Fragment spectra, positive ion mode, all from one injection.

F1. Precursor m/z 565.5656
142.9393 [0.041] 281.2960 [0.204][C18H37N2+] 282.2798 [0.901][C18H36NO+] 283.2831 [0.158] 299.3064 [0.245][C18H39N2O+] 300.3077 [0.044] 309.3293 [0.130] 310.3105 [1.000][C20H40NO+] 311.3138 [0.207] 327.3341 [0.179] 565.5647 [0.081][C36H73N2O2+ (precursor)]
Interpretation: Tentative composition C36H73N2O2+. This spectrum alone may not be enough to confirm it. Estimated probability 0.80. Elutes at 565 s.
Ranked candidates for C36H72N2O2 [M+H]+: N-[2-(hexadecanoylamino)ethyl]octadecanamide, CCCCCCCCCCCCCCCCCC(=O)NCCNC(=O)CCCCCCCCCCCCCCC 0.11 | CCCCCCCCCCCCCCCC(=O)NCCN(CC)C(=O)CCCCCCCCCCCCCCC (in silico) 0.05 | other 0.84

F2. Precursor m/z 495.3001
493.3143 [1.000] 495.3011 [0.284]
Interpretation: Tentative composition C33H39N2O2+. Some main peaks are unassigned, so the spectrum may be mixed. Elutes at 544 s.

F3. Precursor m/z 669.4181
149.0443 [0.018][C5H9O5+] 175.1472 [0.019] 199.1456 [0.018] 245.1530 [0.017][C14H22NaO2+] 281.2451 [0.022][C16H34NaO2+] 299.2586 [0.027][C18H35O3+] 309.2552 [0.089] 310.2601 [0.025] 323.1995 [0.019] 337.2521 [0.029] 341.0209 [0.029] 355.2623 [0.140] 356.2698 [0.016][C22H37NaO2+•] 359.0260 [0.030] 652.5631 [0.033] 666.6307 [0.017] 667.4543 [0.018] 669.4191 [1.000][C34H62NaO11+ (precursor)]
Interpretation: C34H62NaO11+; most likely C34H62O11 as [M+Na]+. No structure assigned. This ion alone may not settle the call. Estimated probability 0.73. Elutes at 560 s.

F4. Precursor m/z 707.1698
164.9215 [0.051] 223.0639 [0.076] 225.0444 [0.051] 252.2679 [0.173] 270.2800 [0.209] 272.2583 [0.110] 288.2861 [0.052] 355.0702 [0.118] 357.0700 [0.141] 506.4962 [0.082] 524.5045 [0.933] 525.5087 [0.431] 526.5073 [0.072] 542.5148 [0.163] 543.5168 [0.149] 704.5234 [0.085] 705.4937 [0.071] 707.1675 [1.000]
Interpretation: Likely siloxane background ion. A better scan would help confirm this. Estimated probability 0.93. Elutes at 561 s.

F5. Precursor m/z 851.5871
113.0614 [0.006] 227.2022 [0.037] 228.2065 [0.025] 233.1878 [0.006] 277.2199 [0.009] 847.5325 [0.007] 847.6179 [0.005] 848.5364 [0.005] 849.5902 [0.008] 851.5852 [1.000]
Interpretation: Tentative composition C46H84NaO12+. This ion alone may not settle the call. Elutes at 565 s.

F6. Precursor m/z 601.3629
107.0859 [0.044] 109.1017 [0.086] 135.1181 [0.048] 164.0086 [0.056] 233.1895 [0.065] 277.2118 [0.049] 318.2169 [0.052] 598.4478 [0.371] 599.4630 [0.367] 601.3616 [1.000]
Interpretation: Small ions: 109.1017 C8H13+, 107.0859 C8H11+. No confident formula. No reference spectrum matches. Elutes at 538 s.

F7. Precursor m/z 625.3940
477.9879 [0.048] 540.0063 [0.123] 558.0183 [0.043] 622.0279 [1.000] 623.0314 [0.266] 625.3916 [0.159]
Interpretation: Tentative composition C32H58NaO10+. This ion alone may not settle the call. Some main peaks are unassigned, so the spectrum may be mixed. Elutes at 565 s.

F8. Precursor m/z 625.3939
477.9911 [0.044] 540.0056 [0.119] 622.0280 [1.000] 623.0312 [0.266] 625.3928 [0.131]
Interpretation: The ion is C32H58NaO10+. This ion alone may not settle the call. Some main peaks are unassigned, so the spectrum may be mixed. Elutes at 562 s.

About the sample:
Organism: Homo sapiens
MS platform: maXis
Preparation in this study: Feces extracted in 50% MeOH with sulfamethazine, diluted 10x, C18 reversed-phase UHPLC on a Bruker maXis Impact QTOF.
This injection: extract: 50% methanol; clinical group: HIV infection with opioid and methamphetamine addiction; treatment: with buffer; material: feces; method: C18 RP-UHPLC, Bruker maXis Impact
Data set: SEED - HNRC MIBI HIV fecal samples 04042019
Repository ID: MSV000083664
